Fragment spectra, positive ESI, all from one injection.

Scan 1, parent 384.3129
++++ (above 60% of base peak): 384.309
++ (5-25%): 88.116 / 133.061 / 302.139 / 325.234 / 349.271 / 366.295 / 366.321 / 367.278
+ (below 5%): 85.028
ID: No confident formula. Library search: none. Eluted at 1.1 min.

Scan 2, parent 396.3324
++++ (above 60% of base peak): 119.085 [C9H11+] / 135.080 [C9H11O+] / 207.100 / 263.127 / 379.304 [C20H43O6+]
+++ (25-60%): 133.065 [C9H9O+] / 239.147 [C10H23O6+]
++ (5-25%): 107.086 [C8H11+] / 149.095 [C10H13O+] / 199.111
ID: Ion C20H46NO6+, likely [M+NH4]+ of C20H42O6; structure open. Eluted at 1.1 min.
Possible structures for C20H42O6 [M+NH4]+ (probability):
2-[2-[2-[2-(2-decoxyethoxy)ethoxy]ethoxy]ethoxy]ethanol, CCCCCCCCCCOCCOCCOCCOCCOCCO, p=0.47
other, p=0.53

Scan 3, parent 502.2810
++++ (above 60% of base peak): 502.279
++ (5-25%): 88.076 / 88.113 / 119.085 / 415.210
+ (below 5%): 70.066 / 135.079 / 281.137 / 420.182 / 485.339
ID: By mass alone: 88.113 C5H14N+, 88.076 C4H10NO+. Formula candidates: C28H40NO7+, score 0.35. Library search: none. Eluted at 1.1 min.

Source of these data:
Sample origin: Ovis aries
Material: plasma
Dose: low
Treatment: gestational BPA
Title: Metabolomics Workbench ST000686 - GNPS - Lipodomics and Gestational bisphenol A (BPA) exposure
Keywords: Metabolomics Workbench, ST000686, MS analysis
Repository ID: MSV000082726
